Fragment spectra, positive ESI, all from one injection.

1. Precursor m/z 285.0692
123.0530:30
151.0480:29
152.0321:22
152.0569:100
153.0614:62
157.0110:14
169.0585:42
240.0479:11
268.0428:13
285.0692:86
Best ion formula, uncertain: C9H14N2NaO7+. RT = 187 s

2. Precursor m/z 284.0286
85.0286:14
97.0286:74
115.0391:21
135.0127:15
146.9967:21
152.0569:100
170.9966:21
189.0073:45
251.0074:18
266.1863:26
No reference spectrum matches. No confident formula. Low-mass fragments fit 97.0286 C5H5O2+. RT = 154 s

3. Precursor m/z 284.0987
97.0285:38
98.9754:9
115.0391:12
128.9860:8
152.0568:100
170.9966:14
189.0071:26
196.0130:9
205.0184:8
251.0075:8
Ion C10H14N5O5+, likely [M+H]+ of C10H13N5O5; structure open. RT = 169 s.
Fragment ions: 97.0285 C5H5O2+ (loss of C5H9N5O3) | 115.0391 C5H7O3+ (loss of C5H7N5O2) | 152.0568 C5H6N5O+ (loss of C5H8O4)

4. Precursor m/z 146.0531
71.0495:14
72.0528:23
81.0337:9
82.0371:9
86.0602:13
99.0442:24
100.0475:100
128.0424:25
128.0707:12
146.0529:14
Composition C6H9O4+; not identified further. The selected precursor is its M+1 isotope peak. RT = 160 s

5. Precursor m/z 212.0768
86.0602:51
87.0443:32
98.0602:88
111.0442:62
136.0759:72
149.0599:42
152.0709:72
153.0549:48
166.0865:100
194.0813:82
Best ion formula, uncertain: C6H14NO7+. Another ion of the same compound would help confirm this. Much of the strong signal is not assigned to this ion. RT = 167 s

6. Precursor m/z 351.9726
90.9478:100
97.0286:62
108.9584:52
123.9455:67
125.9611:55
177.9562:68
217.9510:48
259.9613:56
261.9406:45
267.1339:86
Likely inorganic or metal-containing ion. RT = 164 s

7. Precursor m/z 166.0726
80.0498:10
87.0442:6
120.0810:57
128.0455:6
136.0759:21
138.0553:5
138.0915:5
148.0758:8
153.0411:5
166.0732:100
Ion C6H8N5O+, likely [M+H]+ of C6H7N5O; structure open. RT = 172 s

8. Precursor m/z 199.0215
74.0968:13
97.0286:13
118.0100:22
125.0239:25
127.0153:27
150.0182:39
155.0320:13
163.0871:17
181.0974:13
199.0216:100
Best ion formula, uncertain: C6H8NaO6+. A better scan would help confirm this. RT = 153 s

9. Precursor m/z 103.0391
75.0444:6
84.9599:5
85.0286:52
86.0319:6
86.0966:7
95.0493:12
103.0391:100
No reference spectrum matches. No confident formula. Losses from the precursor: H2O to 85.0286, CO to 75.0444. Low-mass fragments fit 85.0286 C4H5O2+, 75.0444 C3H7O2+. RT = 197 s

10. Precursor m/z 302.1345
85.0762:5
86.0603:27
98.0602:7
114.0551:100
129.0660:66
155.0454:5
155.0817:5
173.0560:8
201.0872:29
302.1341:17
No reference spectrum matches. Formula candidates: C12H20N3O6+ 0.65. Top candidate: [M+H]+ of C12H19N3O6. If C12H20N3O6+: fragments: 201.0872 C8H13N2O4+, 173.0560 C6H9N2O4+, 155.0817 C7H11N2O2+, 155.0454 C6H7N2O3+, 129.0660 C5H9N2O2+, 114.0551 C5H8NO2+, 98.0602 C5H8NO+, 86.0603 C4H8NO+, 85.0762 C4H9N2+. RT = 162 s

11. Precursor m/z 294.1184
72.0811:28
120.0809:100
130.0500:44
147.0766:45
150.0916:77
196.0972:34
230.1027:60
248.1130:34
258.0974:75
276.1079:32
Ion C11H20NO8+, likely [M+H]+ of C11H19NO8; structure open. Likely class: Carboxylic acids and derivatives. RT = 174 s.
Ranked candidates for C11H19NO8 [M+H]+: CC(C)C(NC(=O)C1OC(O)C(O)C(O)C1O)C(=O)O (in silico) (0.12) | CC(C)C(NC(=O)C(O)C(O)C(O)C(O)C=O)C(=O)O (in silico) (0.04) | not listed (0.84)
Fragment ions: 72.0811 C4H10N+ | 120.0809 C8H10N+ (loss of C3H10O8) | 130.0500 C5H8NO3+ (loss of C6H12O5) | 150.0916 C9H12NO+ (loss of C2H8O7) | 196.0972 C10H14NO3+ (loss of CH6O5) | 230.1027 C10H16NO5+ (loss of CH2O2 + H2O) | 248.1130 C10H18NO6+ (loss of CH2O2) | 258.0974 C11H16NO6+ (loss of 2 H2O) | 276.1079 C11H18NO7+ (loss of H2O)

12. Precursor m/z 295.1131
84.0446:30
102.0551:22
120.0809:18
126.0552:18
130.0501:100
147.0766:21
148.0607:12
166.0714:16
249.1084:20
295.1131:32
Best ion formula, uncertain: C10H19N2O8+. Likely class: Carboxylic acids and derivatives. RT = 208 s.
Fragment ions: 84.0446 C4H6NO+ | 102.0551 C4H8NO2+ (loss of C6H11NO6) | 120.0809 C8H10N+ (loss of C2H9NO8) | 126.0552 C6H8NO2+ (loss of C4H11NO6) | 130.0501 C5H8NO3+ (loss of C5H11NO5) | 147.0766 C5H11N2O3+ (loss of C5H8O5) | 148.0607 C5H10NO4+ (loss of C5H9NO4) | 166.0714 C5H12NO5+ (loss of C5H7NO3) | 249.1084 C9H17N2O6+ (loss of CH2O2) | 295.1131 precursor

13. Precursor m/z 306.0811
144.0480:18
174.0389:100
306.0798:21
Best ion formula, uncertain: C10H13N5NaO5+. A better scan would help confirm this. RT = 196 s.
Ranked candidates for C10H13N5O5 [M+Na]+: Guanosine, Nc1nc2c(ncn2C2OC(CO)C(O)C2O)c(=O)[nH]1 (0.23) | not listed (0.77)
Fragment ions: 174.0389 C5H5N5NaO+ (loss of C5H8O4) | 306.0798 precursor

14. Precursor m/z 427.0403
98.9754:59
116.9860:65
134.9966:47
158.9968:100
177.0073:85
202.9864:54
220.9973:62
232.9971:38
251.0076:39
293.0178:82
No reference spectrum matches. Formula candidates: C11H15N4O12S+ 0.20. Losses from the precursor: C6H8O6 to 251.0076. RT = 164 s

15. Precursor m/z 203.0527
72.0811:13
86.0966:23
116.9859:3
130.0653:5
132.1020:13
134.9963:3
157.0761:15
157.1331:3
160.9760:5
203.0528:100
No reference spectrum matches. No confident formula. Low-mass fragments fit 157.0761 C10H9N2+, 130.0653 C9H8N+. RT = 169 s

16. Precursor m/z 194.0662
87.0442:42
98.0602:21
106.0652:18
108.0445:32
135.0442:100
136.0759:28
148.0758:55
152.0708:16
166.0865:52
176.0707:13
Best ion formula, uncertain: C6H12NO6+. Another ion of the same compound would help confirm this. Much of the strong signal is not assigned to this ion. RT = 168 s

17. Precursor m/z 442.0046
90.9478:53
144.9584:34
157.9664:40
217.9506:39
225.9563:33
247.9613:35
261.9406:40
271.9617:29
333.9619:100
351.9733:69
Likely inorganic or metal-containing ion. RT = 166 s

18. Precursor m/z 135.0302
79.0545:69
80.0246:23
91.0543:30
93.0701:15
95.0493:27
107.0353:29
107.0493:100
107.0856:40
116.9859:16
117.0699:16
Composition C5H3N4O+; not identified further. A better scan would help confirm this. RT = 189 s

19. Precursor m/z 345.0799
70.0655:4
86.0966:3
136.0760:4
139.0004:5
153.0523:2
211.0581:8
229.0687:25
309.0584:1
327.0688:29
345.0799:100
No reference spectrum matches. No confident formula. Losses from the precursor: H2O to 327.0688. Low-mass fragments fit 136.0760 C8H10NO+, 86.0966 C5H12N+, 70.0655 C4H8N+. RT = 175 s

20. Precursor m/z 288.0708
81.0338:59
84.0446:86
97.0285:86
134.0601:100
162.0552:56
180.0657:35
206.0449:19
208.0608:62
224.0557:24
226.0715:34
Best ion formula, uncertain: C11H14NO8+. A better scan would help confirm this. RT = 163 s.
Fragment ions: 81.0338 C5H5O+ | 84.0446 C4H6NO+ | 97.0285 C5H5O2+ (loss of C6H9NO6) | 134.0601 C8H8NO+ (loss of C3H6O7) | 162.0552 C9H8NO2+ (loss of C2H6O6) | 180.0657 C9H10NO3+ (loss of C2H4O5) | 206.0449 C10H8NO4+ (loss of CH6O4) | 208.0608 C10H10NO4+ (loss of CH4O4) | 224.0557 C10H10NO5+ (loss of CH2O2 + H2O) | 226.0715 C10H12NO5+ (loss of CH2O3)

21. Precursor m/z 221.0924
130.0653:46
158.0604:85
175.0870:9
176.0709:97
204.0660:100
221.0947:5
Tentatively Oxindolylalanine, NC(CC1C(=O)Nc2ccccc21)C(=O)O (C11H12N2O3, [M+H]+). RT = 158 s.
Ranked candidates for C11H12N2O3 [M+H]+: Oxindolylalanine, NC(CC1C(=O)Nc2ccccc21)C(=O)O (0.60) | 2-amino-3-(5-hydroxy-1H-indol-4-yl)propanoic acid, NC(Cc1c(O)ccc2[nH]ccc12)C(=O)O (0.04) | 3-(4-oxo-2,3-dihydro-1H-quinazolin-2-yl)propanoic acid, O=C(O)CCC1NC(=O)c2ccccc2N1 (0.03) | not listed (0.33)
Fragment ions: 130.0653 C9H8N+ (loss of C2H5NO3) | 158.0604 C10H8NO+ (loss of CH5NO2) | 175.0870 C10H11N2O+ (loss of CH2O2) | 176.0709 C10H10NO2+ (loss of CH3NO) | 204.0660 C11H10NO3+ (loss of NH3) | 221.0947 precursor

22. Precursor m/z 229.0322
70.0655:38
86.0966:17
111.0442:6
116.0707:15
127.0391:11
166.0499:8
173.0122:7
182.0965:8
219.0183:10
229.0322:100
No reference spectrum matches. No confident formula. Low-mass fragments fit 127.0391 C6H7O3+. RT = 208 s

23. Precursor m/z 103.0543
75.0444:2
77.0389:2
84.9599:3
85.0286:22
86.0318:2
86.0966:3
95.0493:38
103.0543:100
Best ion formula, uncertain: C8H7+. A better scan would help confirm this. RT = 202 s

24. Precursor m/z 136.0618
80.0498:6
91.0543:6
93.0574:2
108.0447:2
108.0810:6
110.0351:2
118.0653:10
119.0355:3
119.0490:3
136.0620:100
Composition C5H6N5+; not identified further. RT = 192 s

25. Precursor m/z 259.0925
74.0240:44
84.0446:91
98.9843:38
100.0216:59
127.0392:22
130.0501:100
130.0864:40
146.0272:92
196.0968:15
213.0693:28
Composition C10H15N2O6+; not identified further. A better scan would help confirm this. RT = 181 s.
Fragment ions: 74.0240 C2H4NO2+ (loss of C8H11NO4) | 84.0446 C4H6NO+ (loss of C6H9NO5) | 127.0392 C6H7O3+ (loss of C4H8N2O3) | 130.0501 C5H8NO3+ (loss of C5H7NO3) | 130.0864 C6H12NO2+ (loss of C4H3NO4)

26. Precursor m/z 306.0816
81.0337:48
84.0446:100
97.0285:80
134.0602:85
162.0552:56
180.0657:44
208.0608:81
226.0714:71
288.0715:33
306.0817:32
Reads as calcium adduct ion (CaC5H20N3O9+). RT = 163 s

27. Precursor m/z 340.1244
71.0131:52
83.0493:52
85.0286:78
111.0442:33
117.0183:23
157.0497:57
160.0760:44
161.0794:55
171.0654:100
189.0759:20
Best ion formula, uncertain: C12H22NO10+. RT = 170 s.
Fragment ions: 71.0131 C3H3O2+ | 83.0493 C5H7O+ | 85.0286 C4H5O2+ | 111.0442 C6H7O2+ | 117.0183 C4H5O4+ | 157.0497 C7H9O4+ (loss of C5H13NO6) | 160.0760 C10H10NO+ (loss of C2H12O9) | 171.0654 C8H11O4+ (loss of C4H11NO6) | 189.0759 C8H13O5+ (loss of C4H9NO5)

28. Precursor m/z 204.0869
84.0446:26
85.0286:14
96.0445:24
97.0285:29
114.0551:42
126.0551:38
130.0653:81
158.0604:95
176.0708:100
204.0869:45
Composition C8H14NO5+; not identified further. Much of the strong signal is not assigned to this ion. RT = 155 s

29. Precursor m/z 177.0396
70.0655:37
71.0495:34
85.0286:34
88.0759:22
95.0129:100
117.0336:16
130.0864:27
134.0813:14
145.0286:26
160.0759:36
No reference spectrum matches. No confident formula. Low-mass fragments fit 85.0286 C4H5O2+, 71.0495 C4H7O+. RT = 179 s

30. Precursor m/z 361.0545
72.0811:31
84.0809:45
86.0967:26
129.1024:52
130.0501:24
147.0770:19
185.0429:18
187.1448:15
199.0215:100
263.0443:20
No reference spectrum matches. No confident formula. Low-mass fragments fit 147.0770 C5H11N2O3+, 130.0501 C5H8NO3+, 129.1024 C6H13N2O+, 86.0967 C5H12N+, 84.0809 C5H10N+, 72.0811 C4H10N+. RT = 159 s

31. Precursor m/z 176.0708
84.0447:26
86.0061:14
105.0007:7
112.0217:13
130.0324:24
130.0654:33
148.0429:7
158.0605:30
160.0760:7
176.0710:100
Ion C10H10NO2+, likely [M+H]+ of C10H9NO2; structure open. RT = 158 s

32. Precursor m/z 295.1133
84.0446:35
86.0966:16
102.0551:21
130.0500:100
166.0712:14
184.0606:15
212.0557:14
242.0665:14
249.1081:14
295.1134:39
Best ion formula, uncertain: C10H19N2O8+. RT = 185 s.
Fragment ions: 84.0446 C4H6NO+ | 86.0966 C5H12N+ | 102.0551 C4H8NO2+ (loss of C6H11NO6) | 130.0500 C5H8NO3+ (loss of C5H11NO5) | 166.0712 C5H12NO5+ (loss of C5H7NO3) | 184.0606 C8H10NO4+ (loss of C2H9NO4) | 212.0557 C9H10NO5+ (loss of CH9NO3) | 242.0665 C10H12NO6+ (loss of 2 H2O + NH3) | 249.1081 C9H17N2O6+ (loss of CH2O2) | 295.1134 precursor

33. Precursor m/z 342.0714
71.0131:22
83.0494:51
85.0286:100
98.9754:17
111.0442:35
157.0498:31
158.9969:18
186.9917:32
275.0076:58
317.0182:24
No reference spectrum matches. No confident formula. Low-mass fragments fit 111.0442 C6H7O2+, 85.0286 C4H5O2+, 83.0494 C5H7O+, 71.0131 C3H3O2+. RT = 162 s

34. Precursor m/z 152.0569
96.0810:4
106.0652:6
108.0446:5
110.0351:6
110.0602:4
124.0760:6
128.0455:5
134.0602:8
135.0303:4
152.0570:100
Composition C5H6N5O+; not identified further. RT = 157 s

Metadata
Sample origin: Solanum lycopersicum
Instrument: Q Exactive
Preparation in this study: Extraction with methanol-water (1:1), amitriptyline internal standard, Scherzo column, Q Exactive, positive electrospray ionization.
Extract: methanol-water (1:1)
Method: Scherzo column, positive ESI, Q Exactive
Material: Seed
Project: Tomato Endophyte Positive Mode
